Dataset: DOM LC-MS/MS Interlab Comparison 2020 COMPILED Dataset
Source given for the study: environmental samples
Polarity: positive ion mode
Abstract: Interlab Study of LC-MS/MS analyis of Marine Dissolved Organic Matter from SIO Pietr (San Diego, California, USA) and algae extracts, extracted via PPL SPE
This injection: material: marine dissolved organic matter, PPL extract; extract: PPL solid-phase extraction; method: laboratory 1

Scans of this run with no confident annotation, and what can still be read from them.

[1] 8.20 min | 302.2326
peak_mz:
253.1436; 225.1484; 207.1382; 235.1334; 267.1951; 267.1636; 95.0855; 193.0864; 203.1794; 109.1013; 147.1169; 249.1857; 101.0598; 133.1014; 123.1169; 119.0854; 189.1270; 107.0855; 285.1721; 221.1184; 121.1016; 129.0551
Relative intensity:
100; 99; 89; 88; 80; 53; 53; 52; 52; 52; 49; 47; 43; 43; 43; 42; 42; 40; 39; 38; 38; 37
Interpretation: Losses from the precursor: H2O + NH3 to 267.1951. Peaks explained: 267.1951 C16H27O3+, 225.1484 C13H21O3+, 207.1382 C13H19O2+. Composition C16H32NO4+; not identified further. Confidence 1.00.

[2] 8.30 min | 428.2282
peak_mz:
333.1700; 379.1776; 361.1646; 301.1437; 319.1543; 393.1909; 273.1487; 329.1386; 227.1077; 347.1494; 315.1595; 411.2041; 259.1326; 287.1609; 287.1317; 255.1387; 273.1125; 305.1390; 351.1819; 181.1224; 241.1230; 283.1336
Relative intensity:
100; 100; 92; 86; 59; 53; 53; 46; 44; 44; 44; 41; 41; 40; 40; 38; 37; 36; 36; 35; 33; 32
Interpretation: Losses from the precursor: H2O + NH3 to 393.1909. Main product ions: 361.1646 C20H25O6+, 333.1700 C19H25O5+, 319.1543 C18H23O5+, 301.1437 C18H21O4+. Likely formula C21H30O8 ([M+NH4]+, ion C21H34NO8+). Confidence 0.97.

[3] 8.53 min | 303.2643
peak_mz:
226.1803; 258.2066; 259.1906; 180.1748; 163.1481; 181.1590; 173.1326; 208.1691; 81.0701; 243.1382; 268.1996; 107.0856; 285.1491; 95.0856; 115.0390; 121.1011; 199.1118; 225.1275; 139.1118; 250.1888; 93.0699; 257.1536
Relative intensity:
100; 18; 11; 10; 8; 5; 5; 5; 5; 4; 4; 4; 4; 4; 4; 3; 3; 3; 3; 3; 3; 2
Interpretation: Losses from the precursor: C2H7N to 258.2066. Ion formula probably C16H35N2O3+. Confidence 0.60.

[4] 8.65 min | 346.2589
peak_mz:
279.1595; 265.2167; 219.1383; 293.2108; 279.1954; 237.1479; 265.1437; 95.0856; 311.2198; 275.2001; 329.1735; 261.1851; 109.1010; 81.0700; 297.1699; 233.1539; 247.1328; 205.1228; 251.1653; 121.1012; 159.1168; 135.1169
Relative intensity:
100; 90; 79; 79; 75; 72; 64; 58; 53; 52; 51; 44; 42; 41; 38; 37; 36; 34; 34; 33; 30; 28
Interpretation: Fragments: 293.2108 C18H29O3+, 279.1954 C17H27O3+, 275.2001 C18H27O2+, 265.2167 C17H29O2+, 261.1851 C17H25O2+, 95.0856 C7H11+. Likely formula C18H32O5 ([M+NH4]+, ion C18H36NO5+). Confidence 0.94.

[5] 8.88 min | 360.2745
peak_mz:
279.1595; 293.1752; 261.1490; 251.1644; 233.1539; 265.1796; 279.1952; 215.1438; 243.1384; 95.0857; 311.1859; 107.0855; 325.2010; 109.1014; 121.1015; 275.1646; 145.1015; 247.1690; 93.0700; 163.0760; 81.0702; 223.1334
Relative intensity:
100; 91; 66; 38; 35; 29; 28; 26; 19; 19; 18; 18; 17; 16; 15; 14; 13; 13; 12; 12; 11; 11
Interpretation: Main product ions: 279.1952 C17H27O3+, 265.1796 C16H25O3+, 121.1015 C9H13+, 109.1014 C8H13+, 107.0855 C8H11+, 95.0857 C7H11+. Likely formula C19H34O5 ([M+NH4]+, ion C19H38NO5+). Much of the strong signal is not assigned to this ion.

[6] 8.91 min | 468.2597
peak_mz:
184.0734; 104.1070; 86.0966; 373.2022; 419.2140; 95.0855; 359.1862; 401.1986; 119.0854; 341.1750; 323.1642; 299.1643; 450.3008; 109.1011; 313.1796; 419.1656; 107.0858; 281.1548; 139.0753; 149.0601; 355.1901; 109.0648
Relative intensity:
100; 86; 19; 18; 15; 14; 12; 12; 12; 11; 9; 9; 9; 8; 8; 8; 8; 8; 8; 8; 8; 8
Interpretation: Ranked ion formulas (unconfirmed): C24H38NO8+, score 0.54. If C24H38NO8+: assigned ions: 373.2022 C22H29O5+, 359.1862 C21H27O5+, 95.0855 C7H11+. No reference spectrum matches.

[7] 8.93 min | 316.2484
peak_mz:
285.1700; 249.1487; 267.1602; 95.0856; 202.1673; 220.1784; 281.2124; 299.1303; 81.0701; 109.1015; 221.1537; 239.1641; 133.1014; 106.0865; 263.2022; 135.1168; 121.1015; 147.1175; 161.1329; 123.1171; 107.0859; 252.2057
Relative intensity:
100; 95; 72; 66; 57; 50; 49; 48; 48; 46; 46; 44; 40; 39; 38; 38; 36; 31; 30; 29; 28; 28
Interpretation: Losses from the precursor: H2O + NH3 to 281.2124. Ion formula probably C17H34NO4+.

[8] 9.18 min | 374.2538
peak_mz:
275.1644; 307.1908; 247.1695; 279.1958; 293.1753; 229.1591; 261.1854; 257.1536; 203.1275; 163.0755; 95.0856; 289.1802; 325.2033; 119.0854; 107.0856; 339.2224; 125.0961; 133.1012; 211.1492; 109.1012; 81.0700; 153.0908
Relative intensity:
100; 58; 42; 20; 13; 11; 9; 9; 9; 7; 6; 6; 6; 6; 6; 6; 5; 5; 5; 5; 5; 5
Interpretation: Main product ions: 307.1908 C18H27O4+, 275.1644 C17H23O3+. Tentatively dimethyl 6,12-dioxoheptadecanedioate, COC(=O)CCCCC(=O)CCCCCC(=O)CCCCC(=O)OC or a related isomer (C19H32O6, [M+NH4]+). Likely class: Fatty Acyls. Confidence 0.50.

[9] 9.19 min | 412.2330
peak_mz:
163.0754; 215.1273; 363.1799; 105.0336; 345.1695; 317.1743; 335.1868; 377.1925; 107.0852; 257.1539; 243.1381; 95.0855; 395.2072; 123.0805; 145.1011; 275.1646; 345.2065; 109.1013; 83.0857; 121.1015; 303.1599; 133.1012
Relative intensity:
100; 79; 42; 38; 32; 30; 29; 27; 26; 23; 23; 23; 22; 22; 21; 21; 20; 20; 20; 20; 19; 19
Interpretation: Losses from the precursor: NH3 to 395.2072. Peaks explained: 363.1799 C20H27O6+, 345.1695 C20H25O5+, 317.1743 C19H25O4+, 215.1273 C11H19O4+, 163.0754 C10H11O2+, 105.0336 C7H5O+. Ion formula probably C21H34NO7+. Confidence 0.78.

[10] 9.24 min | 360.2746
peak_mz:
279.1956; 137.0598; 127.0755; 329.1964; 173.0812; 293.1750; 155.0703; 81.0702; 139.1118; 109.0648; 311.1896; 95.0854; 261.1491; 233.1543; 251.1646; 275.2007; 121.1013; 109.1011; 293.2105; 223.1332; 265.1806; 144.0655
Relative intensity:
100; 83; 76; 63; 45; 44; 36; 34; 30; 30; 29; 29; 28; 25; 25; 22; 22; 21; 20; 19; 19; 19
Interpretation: Peaks explained: 279.1956 C17H27O3+, 137.0598 C8H9O2+, 127.0755 C7H11O2+. Ion formula probably C19H38NO5+. Confidence 0.87.

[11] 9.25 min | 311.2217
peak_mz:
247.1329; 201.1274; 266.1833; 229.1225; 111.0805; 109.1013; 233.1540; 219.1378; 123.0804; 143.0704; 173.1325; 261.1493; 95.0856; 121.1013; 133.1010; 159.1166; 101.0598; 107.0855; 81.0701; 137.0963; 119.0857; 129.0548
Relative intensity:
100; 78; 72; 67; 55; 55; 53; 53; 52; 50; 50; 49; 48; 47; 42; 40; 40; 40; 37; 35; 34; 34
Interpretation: Main product ions: 233.1540 C15H21O2+, 111.0805 C7H11O+, 109.1013 C8H13+. Ion formula probably C18H31O4+. Confidence 0.85.

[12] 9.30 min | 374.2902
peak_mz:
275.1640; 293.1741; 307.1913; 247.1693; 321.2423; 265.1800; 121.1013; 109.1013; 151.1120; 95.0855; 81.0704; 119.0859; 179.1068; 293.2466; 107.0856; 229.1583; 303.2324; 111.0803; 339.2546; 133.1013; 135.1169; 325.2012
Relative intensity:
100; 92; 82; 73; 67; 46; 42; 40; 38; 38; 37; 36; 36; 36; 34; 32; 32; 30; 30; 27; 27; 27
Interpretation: Peaks explained: 321.2423 C20H33O3+, 151.1120 C10H15O+, 121.1013 C9H13+, 109.1013 C8H13+. Likely formula C20H36O5 ([M+NH4]+, ion C20H40NO5+). Confidence 0.82.

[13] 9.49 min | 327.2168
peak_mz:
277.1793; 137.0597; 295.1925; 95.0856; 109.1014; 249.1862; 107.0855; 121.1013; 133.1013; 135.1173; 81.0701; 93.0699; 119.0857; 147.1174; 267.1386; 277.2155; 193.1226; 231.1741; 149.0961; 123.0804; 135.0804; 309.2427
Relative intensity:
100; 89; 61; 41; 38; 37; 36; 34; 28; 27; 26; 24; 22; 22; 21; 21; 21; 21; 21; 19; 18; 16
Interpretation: Assigned ions: 277.1793 C17H25O3+, 137.0597 C8H9O2+, 121.1013 C9H13+, 109.1014 C8H13+, 107.0855 C8H11+, 95.0856 C7H11+. Likely formula C18H30O5 ([M+H]+, ion C18H31O5+). Confidence 0.78.

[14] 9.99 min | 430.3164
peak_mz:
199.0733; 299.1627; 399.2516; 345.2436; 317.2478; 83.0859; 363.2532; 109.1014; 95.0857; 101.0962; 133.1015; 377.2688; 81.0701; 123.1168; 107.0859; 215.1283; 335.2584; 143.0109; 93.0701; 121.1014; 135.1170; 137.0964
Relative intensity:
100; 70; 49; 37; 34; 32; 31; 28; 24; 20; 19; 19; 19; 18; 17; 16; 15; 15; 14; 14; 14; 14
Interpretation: By mass alone: 133.1015 C10H13+, 123.1168 C9H15+, 109.1014 C8H13+, 107.0859 C8H11+, 101.0962 C6H13O+, 95.0857 C7H11+, 83.0859 C6H11+, 81.0701 C6H9+. Formula: undetermined. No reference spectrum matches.

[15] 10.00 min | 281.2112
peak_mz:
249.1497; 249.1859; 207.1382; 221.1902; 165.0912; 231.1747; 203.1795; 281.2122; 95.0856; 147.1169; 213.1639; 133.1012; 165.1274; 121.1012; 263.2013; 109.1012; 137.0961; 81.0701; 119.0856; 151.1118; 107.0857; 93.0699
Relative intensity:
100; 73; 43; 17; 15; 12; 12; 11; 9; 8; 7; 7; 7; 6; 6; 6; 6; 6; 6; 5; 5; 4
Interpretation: Losses from the precursor: CH4O to 249.1859, C2H4O2 to 221.1902. Composition C17H29O3+; not identified further. Confidence 1.00.

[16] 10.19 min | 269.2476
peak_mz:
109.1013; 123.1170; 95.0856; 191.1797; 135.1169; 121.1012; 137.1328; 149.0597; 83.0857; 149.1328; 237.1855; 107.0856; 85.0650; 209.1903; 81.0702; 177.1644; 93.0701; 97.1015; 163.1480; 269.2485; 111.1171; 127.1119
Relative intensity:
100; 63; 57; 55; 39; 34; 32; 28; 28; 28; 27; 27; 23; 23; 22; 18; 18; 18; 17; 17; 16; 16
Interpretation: Assigned ions: 123.1170 C9H15+, 109.1013 C8H13+, 95.0856 C7H11+. Likely formula C17H32O2 ([M+H]+, ion C17H33O2+). Confidence 0.81.

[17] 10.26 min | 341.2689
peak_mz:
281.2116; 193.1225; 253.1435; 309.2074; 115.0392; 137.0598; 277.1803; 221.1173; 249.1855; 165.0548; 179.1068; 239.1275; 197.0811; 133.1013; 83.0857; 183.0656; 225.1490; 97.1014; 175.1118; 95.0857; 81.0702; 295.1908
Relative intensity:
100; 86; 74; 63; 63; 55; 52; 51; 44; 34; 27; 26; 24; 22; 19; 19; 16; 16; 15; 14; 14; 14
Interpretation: Assigned ions: 281.2116 C17H29O3+, 137.0598 C8H9O2+, 115.0392 C5H7O3+. Ion formula probably C20H37O4+.

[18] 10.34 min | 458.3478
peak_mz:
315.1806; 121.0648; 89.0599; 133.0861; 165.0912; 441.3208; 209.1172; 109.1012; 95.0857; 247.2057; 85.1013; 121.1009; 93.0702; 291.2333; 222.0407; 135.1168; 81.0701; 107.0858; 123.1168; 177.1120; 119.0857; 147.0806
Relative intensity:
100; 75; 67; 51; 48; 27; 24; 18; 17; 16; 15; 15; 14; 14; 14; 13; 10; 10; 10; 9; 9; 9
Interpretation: Losses from the precursor: NH3 to 441.3208. Main product ions: 315.1806 C16H27O6+, 165.0912 C10H13O2+, 121.0648 C8H9O+. Tentatively CCCCCCCCCc1ccc(OCCOCCOCCOCCOCCO)cc1 or a related isomer (C25H44O6, [M+NH4]+). Confidence 0.51.
Ranked candidates for C25H44O6 [M+NH4]+: 0.28 CCCCCCC(C)(C)c1ccc(OCCOCCOCCOCCOCCO)cc1; 0.14 CCCCCCCCCc1ccc(OCCOCCOCCOCCOCCO)cc1; 0.58 something else

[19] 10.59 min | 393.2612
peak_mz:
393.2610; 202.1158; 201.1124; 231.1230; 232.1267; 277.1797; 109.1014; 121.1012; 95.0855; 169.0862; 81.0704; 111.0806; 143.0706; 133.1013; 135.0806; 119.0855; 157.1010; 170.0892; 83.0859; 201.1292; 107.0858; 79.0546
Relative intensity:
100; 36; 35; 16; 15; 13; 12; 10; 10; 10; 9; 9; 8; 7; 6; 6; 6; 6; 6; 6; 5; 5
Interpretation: Ion formula probably C21H38NaO5+. Another ion of the same compound would help confirm this. Confidence 0.84.

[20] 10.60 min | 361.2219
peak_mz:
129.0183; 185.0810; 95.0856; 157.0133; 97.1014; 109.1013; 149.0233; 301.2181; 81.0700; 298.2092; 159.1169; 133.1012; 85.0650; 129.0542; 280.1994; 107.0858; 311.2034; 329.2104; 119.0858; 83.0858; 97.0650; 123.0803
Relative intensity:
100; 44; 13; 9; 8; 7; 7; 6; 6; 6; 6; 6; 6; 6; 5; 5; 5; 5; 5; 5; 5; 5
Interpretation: Peaks explained: 185.0810 C9H13O4+, 157.0133 C6H5O5+, 129.0183 C5H5O4+, 109.1013 C8H13+, 97.1014 C7H13+, 95.0856 C7H11+. [M+H]+ of C18H32O7; probably Tributyl citrate, CCCCOC(=O)CC(O)(CC(=O)OCCCC)C(=O)OCCCC or a near isomer. Confidence 0.78.
Ranked candidates for C18H32O7 [M+H]+: 0.43 Tributyl citrate, CCCCOC(=O)CC(O)(CC(=O)OCCCC)C(=O)OCCCC; 0.11 tris(2-methylpropyl) 2-hydroxypropane-1,2,3-tricarboxylate, CC(C)COC(=O)CC(O)(CC(=O)OCC(C)C)C(=O)OCC(C)C; 0.07 5-hexoxy-3-hexoxycarbonyl-3-hydroxy-5-oxopentanoic acid, CCCCCCOC(=O)CC(O)(CC(=O)O)C(=O)OCCCCCC; 0.06 CCCCCCOC(=O)CC(O)(CC(=O)OCCCCCC)C(=O)O; 0.05 tributyl 1-hydroxypropane-1,2,3-tricarboxylate, CCCCOC(=O)CC(C(=O)OCCCC)C(O)C(=O)OCCCC; 0.28 something else

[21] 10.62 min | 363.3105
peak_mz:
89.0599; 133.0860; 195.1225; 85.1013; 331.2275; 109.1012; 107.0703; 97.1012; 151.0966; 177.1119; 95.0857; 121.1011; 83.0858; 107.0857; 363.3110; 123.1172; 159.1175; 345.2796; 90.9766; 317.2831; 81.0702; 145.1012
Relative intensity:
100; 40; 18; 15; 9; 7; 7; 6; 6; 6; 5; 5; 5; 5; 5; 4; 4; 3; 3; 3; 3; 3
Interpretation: Fragments: 195.1225 C8H19O5+, 85.1013 C6H13+. Tentatively 3,6,9,12-Tetraoxatetracosan-1-ol, CCCCCCCCCCCCOCCOCCOCCOCCO or a related isomer (C20H42O5, [M+H]+). Likely class: Organooxygen compounds. Confidence 0.57.
Ranked candidates for C20H42O5 [M+H]+: 0.30 3,6,9,12-Tetraoxatetracosan-1-ol, CCCCCCCCCCCCOCCOCCOCCOCCO; 0.03 2-[2-[2-[2-(3-methylundecoxy)ethoxy]ethoxy]ethoxy]ethanol, CCCCCCCCC(C)CCOCCOCCOCCOCCO; 0.67 something else

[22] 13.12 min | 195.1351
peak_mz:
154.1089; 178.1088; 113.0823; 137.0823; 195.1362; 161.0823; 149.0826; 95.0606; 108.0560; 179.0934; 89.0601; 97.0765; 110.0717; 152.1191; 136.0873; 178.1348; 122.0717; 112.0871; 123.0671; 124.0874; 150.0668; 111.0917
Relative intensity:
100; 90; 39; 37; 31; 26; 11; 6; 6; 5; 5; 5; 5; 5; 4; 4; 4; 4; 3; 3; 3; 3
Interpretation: Losses from the precursor: NH3 to 178.1088. Assigned ions: 178.1088 C8H12N5+, 154.1089 C6H12N5+. Ion formula probably C8H15N6+. Confidence 0.55.

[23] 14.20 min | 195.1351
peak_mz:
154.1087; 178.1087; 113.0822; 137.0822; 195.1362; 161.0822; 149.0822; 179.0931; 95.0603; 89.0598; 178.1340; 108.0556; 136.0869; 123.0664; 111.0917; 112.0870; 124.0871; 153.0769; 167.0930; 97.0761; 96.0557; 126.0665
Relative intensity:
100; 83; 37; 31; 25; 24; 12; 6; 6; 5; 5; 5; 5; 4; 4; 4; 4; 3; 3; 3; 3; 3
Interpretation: Losses from the precursor: NH3 to 178.1087. Peaks explained: 178.1087 C8H12N5+, 154.1087 C6H12N5+, 149.0822 C7H9N4+, 137.0822 C6H9N4+, 113.0822 C4H9N4+, 95.0603 C5H7N2+. Ion formula probably C8H15N6+. Confidence 0.55.

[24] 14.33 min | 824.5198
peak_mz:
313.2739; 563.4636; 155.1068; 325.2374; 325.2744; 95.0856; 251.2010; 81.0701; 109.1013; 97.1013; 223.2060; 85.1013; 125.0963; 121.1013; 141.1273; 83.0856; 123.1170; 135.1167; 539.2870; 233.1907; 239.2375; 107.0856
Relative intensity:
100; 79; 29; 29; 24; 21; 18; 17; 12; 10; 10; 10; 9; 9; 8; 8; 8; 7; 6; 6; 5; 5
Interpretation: By mass alone: 155.1068 C9H15O2+, 125.0963 C8H13O+, 121.1013 C9H13+, 109.1013 C8H13+, 97.1013 C7H13+, 95.0856 C7H11+, 85.1013 C6H13+, 81.0701 C6H9+. Formula: undetermined. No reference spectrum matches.
